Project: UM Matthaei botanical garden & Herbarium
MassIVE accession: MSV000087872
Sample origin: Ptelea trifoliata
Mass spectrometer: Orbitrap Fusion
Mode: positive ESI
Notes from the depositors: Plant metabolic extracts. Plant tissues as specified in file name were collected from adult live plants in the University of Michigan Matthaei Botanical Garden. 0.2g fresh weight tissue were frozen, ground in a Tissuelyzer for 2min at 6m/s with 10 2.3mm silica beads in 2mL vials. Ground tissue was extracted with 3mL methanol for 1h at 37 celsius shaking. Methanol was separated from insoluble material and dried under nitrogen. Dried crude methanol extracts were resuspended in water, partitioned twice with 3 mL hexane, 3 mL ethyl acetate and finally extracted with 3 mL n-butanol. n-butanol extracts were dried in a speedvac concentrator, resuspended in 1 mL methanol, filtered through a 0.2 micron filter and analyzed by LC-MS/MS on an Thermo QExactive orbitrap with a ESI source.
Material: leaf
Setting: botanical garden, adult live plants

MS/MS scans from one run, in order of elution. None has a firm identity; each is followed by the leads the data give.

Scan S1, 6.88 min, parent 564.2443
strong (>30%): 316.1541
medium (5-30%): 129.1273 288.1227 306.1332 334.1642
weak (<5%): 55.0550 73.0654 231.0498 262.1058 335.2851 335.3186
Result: Likely formula C28H37NO11 ([M+H]+, ion C28H38NO11+). (p = 0.72).
Peaks: 73.0654 C4H9O+; 129.1273 C8H17O+; 288.1227 C16H18NO4+; 306.1332 C16H20NO5+; 316.1541 C18H22NO4+; 334.1642 C18H24NO5+

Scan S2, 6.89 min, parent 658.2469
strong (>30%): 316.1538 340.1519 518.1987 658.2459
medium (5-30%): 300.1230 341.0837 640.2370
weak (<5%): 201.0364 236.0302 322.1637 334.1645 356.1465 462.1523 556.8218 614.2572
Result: Losses from the precursor: H2O to 640.2370. Tentative formulas, best first: C31H41NNaO13+ (score 0.51, explains 97%). Top candidate: [M+Na]+ of C31H41NO13. Assuming C31H41NNaO13+: assigned ions: 640.2370 C31H39NNaO12+, 518.1987 C24H33NNaO10+, 356.1465 C18H23NNaO5+, 341.0837 C13H18NaO9+, 340.1519 C18H23NNaO4+, 300.1230 C17H18NO4+, 201.0364 C6H10NaO6+.

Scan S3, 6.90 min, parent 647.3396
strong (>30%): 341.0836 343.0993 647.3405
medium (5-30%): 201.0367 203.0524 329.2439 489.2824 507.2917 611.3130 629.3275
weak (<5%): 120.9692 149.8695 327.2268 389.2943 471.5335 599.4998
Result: Likely formula C33H52O11 ([M+Na]+, ion C33H52NaO11+). (p = 0.77).
Peaks: 201.0367 C6H10NaO6+; 203.0524 C6H12NaO6+; 329.2439 C20H34NaO2+; 341.0836 C13H18NaO9+; 343.0993 C13H20NaO9+; 489.2824 C26H42NaO7+ (C7H10O4 lost); 507.2917 C26H44NaO8+ (C7H8O3 lost); 629.3275 C33H50NaO10+ (H2O lost); 647.3405 C33H52NaO11+ (precursor)

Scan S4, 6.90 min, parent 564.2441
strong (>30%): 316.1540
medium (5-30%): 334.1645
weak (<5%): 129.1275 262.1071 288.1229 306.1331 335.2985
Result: Likely formula C28H37NO11 ([M+H]+, ion C28H38NO11+). (p = 0.72).
Peaks: 262.1071 C14H16NO4+; 306.1331 C16H20NO5+; 316.1540 C18H22NO4+; 334.1645 C18H24NO5+

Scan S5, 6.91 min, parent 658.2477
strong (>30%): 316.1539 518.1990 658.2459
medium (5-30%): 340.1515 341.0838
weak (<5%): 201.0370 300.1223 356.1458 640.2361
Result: Tentative formulas, best first: C31H41NNaO13+ (score 0.30, explains 100%).

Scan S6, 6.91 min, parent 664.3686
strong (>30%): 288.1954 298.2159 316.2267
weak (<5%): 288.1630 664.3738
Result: Tentative formulas, best first: C35H54NO11+ (score 0.51, explains 79%). Assuming C35H54NO11+: fragments: 316.2267 C20H30NO2+, 298.2159 C20H28NO+, 288.1954 C18H26NO2+.

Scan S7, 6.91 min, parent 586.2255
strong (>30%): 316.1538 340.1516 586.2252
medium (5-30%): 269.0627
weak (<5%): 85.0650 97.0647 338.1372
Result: Best ion formula, uncertain: C28H37NNaO11+. This ion alone may not settle the call. (p = 0.85).
Peaks: 269.0627 C10H14NaO7+; 340.1516 C18H23NNaO4+; 586.2252 C28H37NNaO11+ (precursor)

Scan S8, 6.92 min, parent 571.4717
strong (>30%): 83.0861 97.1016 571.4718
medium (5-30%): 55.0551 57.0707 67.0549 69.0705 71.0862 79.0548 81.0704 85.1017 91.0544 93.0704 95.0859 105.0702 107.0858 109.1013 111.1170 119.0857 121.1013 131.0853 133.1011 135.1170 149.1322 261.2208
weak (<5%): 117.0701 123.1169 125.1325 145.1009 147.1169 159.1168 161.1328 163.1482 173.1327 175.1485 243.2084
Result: Best ion formula, uncertain: C37H63O4+.
Peaks: 55.0551 C4H7+; 57.0707 C4H9+; 67.0549 C5H7+; 69.0705 C5H9+; 71.0862 C5H11+; 79.0548 C6H7+; 81.0704 C6H9+; 83.0861 C6H11+; 85.1017 C6H13+; 91.0544 C7H7+; 93.0704 C7H9+; 95.0859 C7H11+; 97.1016 C7H13+; 105.0702 C8H9+; 107.0858 C8H11+; 109.1013 C8H13+; 111.1170 C8H15+; 117.0701 C9H9+; 119.0857 C9H11+; 121.1013 C9H13+; 123.1169 C9H15+; 125.1325 C9H17+; 131.0853 C10H11+; 133.1011 C10H13+; 135.1170 C10H15+; 145.1009 C11H13+; 147.1169 C11H15+; 149.1322 C11H17+; 159.1168 C12H15+; 161.1328 C12H17+; 163.1482 C12H19+; 173.1327 C13H17+; 175.1485 C13H19+; 261.2208 C18H29O+; 571.4718 C37H63O4+ (precursor)

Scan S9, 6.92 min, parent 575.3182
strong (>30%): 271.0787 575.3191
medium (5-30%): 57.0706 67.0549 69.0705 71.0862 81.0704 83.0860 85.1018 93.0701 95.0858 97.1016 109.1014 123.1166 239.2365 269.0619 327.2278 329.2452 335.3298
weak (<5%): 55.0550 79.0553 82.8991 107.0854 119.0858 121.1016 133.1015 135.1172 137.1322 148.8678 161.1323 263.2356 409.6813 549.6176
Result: Low-mass fragments fit 161.1323 C12H17+, 137.1322 C10H17+, 135.1172 C10H15+, 123.1166 C9H15+, 121.1016 C9H13+, 119.0858 C9H11+, 109.1014 C8H13+, 107.0854 C8H11+, 97.1016 C7H13+, 95.0858 C7H11+, 93.0701 C7H9+, 85.1018 C6H13+, 83.0860 C6H11+, 81.0704 C6H9+, 71.0862 C5H11+, 69.0705 C5H9+, 67.0549 C5H7+, 57.0706 C4H9+, 55.0550 C4H7+.

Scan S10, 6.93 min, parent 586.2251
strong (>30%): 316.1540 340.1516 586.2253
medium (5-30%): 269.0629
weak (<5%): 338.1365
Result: Best ion formula, uncertain: C28H37NNaO11+. This ion alone may not settle the call. (p = 0.85).
Peaks: 269.0629 C10H14NaO7+; 316.1540 C18H22NO4+; 340.1516 C18H23NNaO4+; 586.2253 C28H37NNaO11+ (precursor)

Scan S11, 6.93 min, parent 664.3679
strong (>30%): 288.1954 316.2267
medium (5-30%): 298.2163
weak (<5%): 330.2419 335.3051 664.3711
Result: Best ion formula, uncertain: C33H55NNaO11+. This ion alone may not settle the call. (p = 0.61).
Peaks: 288.1954 C18H26NO2+; 298.2163 C20H28NO+; 316.2267 C20H30NO2+; 664.3711 C33H55NNaO11+ (precursor)

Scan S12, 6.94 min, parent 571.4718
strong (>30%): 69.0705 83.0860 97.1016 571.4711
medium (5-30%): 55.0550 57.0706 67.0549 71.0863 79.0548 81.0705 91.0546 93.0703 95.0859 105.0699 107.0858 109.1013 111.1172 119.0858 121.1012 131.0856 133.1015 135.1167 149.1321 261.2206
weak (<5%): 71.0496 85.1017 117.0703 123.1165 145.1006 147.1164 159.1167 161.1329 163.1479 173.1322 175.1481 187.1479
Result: Best ion formula, uncertain: C37H63O4+.
Peaks: 55.0550 C4H7+; 57.0706 C4H9+; 67.0549 C5H7+; 69.0705 C5H9+; 71.0496 C4H7O+; 71.0863 C5H11+; 79.0548 C6H7+; 81.0705 C6H9+; 83.0860 C6H11+; 85.1017 C6H13+; 91.0546 C7H7+; 93.0703 C7H9+; 95.0859 C7H11+; 97.1016 C7H13+; 105.0699 C8H9+; 107.0858 C8H11+; 109.1013 C8H13+; 111.1172 C8H15+; 117.0703 C9H9+; 119.0858 C9H11+; 121.1012 C9H13+; 123.1165 C9H15+; 131.0856 C10H11+; 133.1015 C10H13+; 135.1167 C10H15+; 145.1006 C11H13+; 147.1164 C11H15+; 149.1321 C11H17+; 159.1167 C12H15+; 161.1329 C12H17+; 163.1479 C12H19+; 173.1322 C13H17+; 175.1481 C13H19+; 187.1479 C14H19+; 261.2206 C18H29O+; 571.4711 C37H63O4+ (precursor)

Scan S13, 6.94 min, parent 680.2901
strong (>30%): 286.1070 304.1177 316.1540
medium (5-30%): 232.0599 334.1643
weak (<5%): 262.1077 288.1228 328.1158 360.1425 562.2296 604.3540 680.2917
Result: Best ion formula, uncertain: C33H46NO14+. (p = 0.80).
Peaks: 232.0599 C12H10NO4+; 286.1070 C16H16NO4+; 304.1177 C16H18NO5+; 316.1540 C18H22NO4+; 334.1643 C18H24NO5+; 680.2917 C33H46NO14+ (precursor)

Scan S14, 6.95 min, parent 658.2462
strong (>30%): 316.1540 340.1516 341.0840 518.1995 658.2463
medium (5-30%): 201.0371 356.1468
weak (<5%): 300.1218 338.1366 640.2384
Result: Tentative formulas, best first: C31H41NNaO13+ (score 0.35, explains 92%).

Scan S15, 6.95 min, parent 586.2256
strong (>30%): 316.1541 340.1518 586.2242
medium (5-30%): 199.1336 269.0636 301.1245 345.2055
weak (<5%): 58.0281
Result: Best ion formula, uncertain: C28H37NNaO11+. This ion alone may not settle the call. (p = 0.85).
Peaks: 58.0281 C2H4NO+; 199.1336 C11H19O3+; 269.0636 C10H14NaO7+; 301.1245 C12H22NaO7+; 316.1541 C18H22NO4+; 340.1518 C18H23NNaO4+; 586.2242 C28H37NNaO11+ (precursor)

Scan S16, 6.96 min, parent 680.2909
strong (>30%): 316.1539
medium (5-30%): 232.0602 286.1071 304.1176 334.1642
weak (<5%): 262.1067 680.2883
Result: Best ion formula, uncertain: C33H46NO14+. (p = 0.80).
Peaks: 232.0602 C12H10NO4+; 286.1071 C16H16NO4+; 304.1176 C16H18NO5+; 316.1539 C18H22NO4+; 334.1642 C18H24NO5+; 680.2883 C33H46NO14+ (precursor)
